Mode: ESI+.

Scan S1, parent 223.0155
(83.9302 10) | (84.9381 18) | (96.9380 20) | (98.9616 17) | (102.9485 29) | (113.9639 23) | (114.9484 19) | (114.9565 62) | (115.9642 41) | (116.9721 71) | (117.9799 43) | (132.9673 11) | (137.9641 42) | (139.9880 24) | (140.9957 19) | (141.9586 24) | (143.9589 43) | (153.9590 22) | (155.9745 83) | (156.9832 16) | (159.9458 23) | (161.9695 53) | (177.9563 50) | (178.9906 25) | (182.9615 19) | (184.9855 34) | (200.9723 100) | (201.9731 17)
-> Reads as inorganic or metal-containing ion. (p = 0.80). RT = 5.8 min

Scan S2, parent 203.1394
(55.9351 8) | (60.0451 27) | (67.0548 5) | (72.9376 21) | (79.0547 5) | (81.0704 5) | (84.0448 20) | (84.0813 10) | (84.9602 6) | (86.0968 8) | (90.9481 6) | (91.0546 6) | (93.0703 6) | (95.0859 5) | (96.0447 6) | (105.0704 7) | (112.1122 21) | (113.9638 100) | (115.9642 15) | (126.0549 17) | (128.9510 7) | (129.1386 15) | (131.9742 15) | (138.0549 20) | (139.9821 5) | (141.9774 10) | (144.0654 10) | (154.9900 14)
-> Tentative composition C9H19N2O3+. The call may need more than this one scan. Some main peaks are unassigned, so the spectrum may be mixed. RT = 6.2 min

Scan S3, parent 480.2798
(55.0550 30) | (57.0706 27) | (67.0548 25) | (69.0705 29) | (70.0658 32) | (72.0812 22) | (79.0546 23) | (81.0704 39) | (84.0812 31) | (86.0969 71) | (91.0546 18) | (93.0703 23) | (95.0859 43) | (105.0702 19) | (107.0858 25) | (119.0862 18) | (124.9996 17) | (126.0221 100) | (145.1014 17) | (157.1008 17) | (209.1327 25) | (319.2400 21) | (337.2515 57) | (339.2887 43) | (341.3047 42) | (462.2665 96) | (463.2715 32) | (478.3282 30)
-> Tentative composition C26H42NO5S+. Likely class: Steroids and steroid derivatives. (p = 0.83). RT = 5.8 min.
Peak formulas, by exact mass: 462.2665 C26H40NO4S+ (loss of H2O); 339.2887 C21H39O3+ (loss of C5H3NO2S); 209.1327 C16H17+; 157.1008 C12H13+; 145.1014 C11H13+; 126.0221 C2H8NO3S+; 119.0862 C9H11+; 107.0858 C8H11+; 105.0702 C8H9+; 95.0859 C7H11+; 93.0703 C7H9+; 91.0546 C7H7+; 86.0969 C5H12N+; 84.0812 C5H10N+; 81.0704 C6H9+; 79.0546 C6H7+; 72.0812 C4H10N+; 70.0658 C4H8N+; 69.0705 C5H9+; 67.0548 C5H7+; 57.0706 C4H9+; 55.0550 C4H7+

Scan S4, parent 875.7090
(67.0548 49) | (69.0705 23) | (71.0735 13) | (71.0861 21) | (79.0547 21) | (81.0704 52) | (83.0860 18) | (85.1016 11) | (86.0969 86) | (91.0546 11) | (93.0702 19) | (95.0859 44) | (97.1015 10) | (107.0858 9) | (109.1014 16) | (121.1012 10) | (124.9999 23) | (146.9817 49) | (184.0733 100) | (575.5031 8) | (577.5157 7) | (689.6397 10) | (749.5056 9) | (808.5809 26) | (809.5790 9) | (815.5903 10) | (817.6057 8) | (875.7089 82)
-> Small ions: 121.1012 C9H13+, 109.1014 C8H13+, 107.0858 C8H11+, 97.1015 C7H13+, 95.0859 C7H11+, 93.0702 C7H9+, 91.0546 C7H7+, 86.0969 C5H12N+, 85.1016 C6H13+, 83.0860 C6H11+, 81.0704 C6H9+, 79.0547 C6H7+, 71.0861 C5H11+, 69.0705 C5H9+, 67.0548 C5H7+. No formula scored well. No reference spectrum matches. RT = 5.5 min

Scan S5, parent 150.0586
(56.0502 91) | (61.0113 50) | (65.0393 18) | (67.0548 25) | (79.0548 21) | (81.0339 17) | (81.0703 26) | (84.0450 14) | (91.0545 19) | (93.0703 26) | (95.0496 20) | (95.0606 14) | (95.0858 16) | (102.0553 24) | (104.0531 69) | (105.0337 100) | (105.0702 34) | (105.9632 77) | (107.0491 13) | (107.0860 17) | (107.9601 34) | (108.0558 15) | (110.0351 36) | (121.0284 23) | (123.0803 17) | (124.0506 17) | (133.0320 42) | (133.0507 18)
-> Ion formula C5H12NO2S+; adduct and structure open. Some main peaks are unassigned, so the spectrum may be mixed. RT = 7.1 min

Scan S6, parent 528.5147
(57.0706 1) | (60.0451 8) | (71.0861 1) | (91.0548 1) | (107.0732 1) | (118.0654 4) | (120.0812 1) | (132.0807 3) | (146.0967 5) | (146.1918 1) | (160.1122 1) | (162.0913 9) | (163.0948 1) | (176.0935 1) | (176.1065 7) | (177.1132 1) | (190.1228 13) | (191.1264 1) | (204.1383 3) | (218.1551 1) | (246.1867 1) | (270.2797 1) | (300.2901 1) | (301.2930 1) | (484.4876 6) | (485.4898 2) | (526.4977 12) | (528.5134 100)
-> Ranked ion formulas (unconfirmed): C36H66NO+ 0.81. Top candidate: [M+H]+ of C36H65NO. Under C36H66NO+: peaks explained: 484.4876 C34H62N+, 270.2797 C17H36NO+, 246.1867 C16H24NO+, 218.1551 C14H20NO+, 204.1383 C13H18NO+, 190.1228 C12H16NO+, 176.1065 C11H14NO+, 162.0913 C10H12NO+, 160.1122 C11H14N+, 146.0967 C10H12N+, 132.0807 C9H10N+, 120.0812 C8H10N+, 118.0654 C8H8N+, 91.0548 C7H7+, 71.0861 C5H11+, 60.0451 C2H6NO+, 57.0706 C4H9+. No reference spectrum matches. RT = 5.3 min

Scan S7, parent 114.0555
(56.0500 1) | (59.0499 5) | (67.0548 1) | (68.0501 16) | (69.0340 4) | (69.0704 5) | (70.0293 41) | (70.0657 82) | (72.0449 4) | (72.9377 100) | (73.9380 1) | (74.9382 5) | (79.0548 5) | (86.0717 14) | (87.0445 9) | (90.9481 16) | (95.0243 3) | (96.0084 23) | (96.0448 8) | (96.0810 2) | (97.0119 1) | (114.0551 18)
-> Likely formula C5H7NO2 ([M+H]+, ion C5H8NO2+). RT = 6.6 min

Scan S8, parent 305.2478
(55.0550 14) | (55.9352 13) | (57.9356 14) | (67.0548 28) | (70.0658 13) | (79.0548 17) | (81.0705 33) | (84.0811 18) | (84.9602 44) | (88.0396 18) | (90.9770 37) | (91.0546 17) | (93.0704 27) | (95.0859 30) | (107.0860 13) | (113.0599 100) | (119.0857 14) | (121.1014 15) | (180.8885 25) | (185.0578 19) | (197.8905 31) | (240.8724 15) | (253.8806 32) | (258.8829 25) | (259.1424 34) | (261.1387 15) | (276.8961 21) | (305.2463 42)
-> Small ions: 121.1014 C9H13+, 119.0857 C9H11+, 107.0860 C8H11+, 95.0859 C7H11+, 93.0704 C7H9+, 91.0546 C7H7+, 88.0396 C3H6NO2+, 84.0811 C5H10N+, 81.0705 C6H9+, 79.0548 C6H7+, 70.0658 C4H8N+, 67.0548 C5H7+, 55.0550 C4H7+. Possible markers: 91.0546 (benzyl or tropylium), 84.0811 (lysine or pipecolate immonium). No formula scored well. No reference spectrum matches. RT = 6.0 min

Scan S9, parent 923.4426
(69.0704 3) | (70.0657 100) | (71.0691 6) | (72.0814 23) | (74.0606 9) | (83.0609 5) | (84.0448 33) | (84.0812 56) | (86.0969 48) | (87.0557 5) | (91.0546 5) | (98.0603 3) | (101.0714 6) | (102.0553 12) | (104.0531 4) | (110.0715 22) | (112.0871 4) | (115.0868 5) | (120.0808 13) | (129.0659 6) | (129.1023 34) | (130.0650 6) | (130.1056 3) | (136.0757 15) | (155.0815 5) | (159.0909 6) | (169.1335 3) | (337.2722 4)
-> Small ions: 130.0650 C9H8N+, 129.0659 C5H9N2O2+, 120.0808 C8H10N+, 110.0715 C5H8N3+, 102.0553 C4H8NO2+, 101.0714 C4H9N2O+, 91.0546 C7H7+, 87.0557 C3H7N2O+, 86.0969 C5H12N+, 84.0812 C5H10N+, 84.0448 C4H6NO+, 83.0609 C4H7N2+, 74.0606 C3H8NO+, 72.0814 C4H10N+, 70.0657 C4H8N+. Possible markers: 110.0715 (histidine immonium), 86.0969 (leucine or isoleucine immonium), 84.0812 (lysine or pipecolate immonium). No formula scored well. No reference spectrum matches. RT = 6.1 min

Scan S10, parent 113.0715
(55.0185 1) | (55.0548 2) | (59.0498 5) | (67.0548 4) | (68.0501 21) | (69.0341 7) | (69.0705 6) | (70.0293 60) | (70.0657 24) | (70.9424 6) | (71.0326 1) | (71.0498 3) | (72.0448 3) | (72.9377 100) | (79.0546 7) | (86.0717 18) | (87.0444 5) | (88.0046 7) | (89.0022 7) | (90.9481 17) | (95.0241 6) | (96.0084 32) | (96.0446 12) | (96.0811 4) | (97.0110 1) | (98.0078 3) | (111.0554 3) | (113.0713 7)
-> Tentative composition C5H9N2O+. The call may need more than this one scan. RT = 6.9 min

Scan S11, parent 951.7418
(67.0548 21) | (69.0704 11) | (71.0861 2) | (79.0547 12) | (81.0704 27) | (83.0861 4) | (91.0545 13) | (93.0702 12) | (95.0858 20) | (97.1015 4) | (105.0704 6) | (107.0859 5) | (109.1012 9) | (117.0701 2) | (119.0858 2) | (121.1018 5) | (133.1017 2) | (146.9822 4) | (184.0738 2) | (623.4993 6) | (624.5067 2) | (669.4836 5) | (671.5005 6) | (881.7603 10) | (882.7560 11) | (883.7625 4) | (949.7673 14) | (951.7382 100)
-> Tentative composition C61H100NaO6+. RT = 5.3 min.
Peak formulas, by exact mass: 951.7382 precursor; 671.5005 C43H68NaO4+; 133.1017 C10H13+; 121.1018 C9H13+; 119.0858 C9H11+; 117.0701 C9H9+; 109.1012 C8H13+; 107.0859 C8H11+; 105.0704 C8H9+; 97.1015 C7H13+; 95.0858 C7H11+; 93.0702 C7H9+; 91.0545 C7H7+; 83.0861 C6H11+; 81.0704 C6H9+; 79.0547 C6H7+; 71.0861 C5H11+; 69.0704 C5H9+; 67.0548 C5H7+

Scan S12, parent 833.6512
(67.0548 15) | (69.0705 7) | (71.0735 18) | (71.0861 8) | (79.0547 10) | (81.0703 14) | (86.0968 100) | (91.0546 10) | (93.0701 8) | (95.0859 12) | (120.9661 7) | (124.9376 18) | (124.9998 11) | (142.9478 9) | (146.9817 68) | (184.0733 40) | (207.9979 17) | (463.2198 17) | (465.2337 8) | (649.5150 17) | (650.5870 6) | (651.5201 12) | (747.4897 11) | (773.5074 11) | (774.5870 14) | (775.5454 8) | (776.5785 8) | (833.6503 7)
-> Likely formula C47H91N2O6P ([M+Na]+, ion C47H91N2NaO6P+). (p = 0.90). RT = 5.6 min.
Peak formulas, by exact mass: 833.6503 precursor; 651.5201 C36H73N2NaO4P+ (loss of C11H18O2); 207.9979 C3H8NNaO6P+; 146.9817 C2H5NaO4P+; 95.0859 C7H11+; 93.0701 C7H9+; 91.0546 C7H7+; 86.0968 C5H12N+; 81.0703 C6H9+; 79.0547 C6H7+; 71.0861 C5H11+; 69.0705 C5H9+; 67.0548 C5H7+

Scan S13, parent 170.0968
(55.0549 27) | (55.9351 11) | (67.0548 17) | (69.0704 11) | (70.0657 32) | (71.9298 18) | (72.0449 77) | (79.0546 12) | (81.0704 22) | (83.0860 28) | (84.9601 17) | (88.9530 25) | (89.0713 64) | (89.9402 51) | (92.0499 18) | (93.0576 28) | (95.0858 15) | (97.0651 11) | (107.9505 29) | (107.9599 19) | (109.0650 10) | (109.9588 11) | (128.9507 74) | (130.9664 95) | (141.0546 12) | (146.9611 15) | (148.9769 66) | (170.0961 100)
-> Tentative composition C12H12N+. Some main peaks are unassigned, so the spectrum may be mixed. RT = 7.0 min

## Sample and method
Organism: Mus musculus
Mass spectrometer: Q Exactive Plus
Study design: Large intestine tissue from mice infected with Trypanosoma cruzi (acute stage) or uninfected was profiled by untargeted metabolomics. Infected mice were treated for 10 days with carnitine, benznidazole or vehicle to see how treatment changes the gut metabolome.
Run details: treatment: benznidazole; material: large intestine tissue; intestine segment position: B; health: acute Chagas disease (T. cruzi infected); time: 10 days of treatment
Study: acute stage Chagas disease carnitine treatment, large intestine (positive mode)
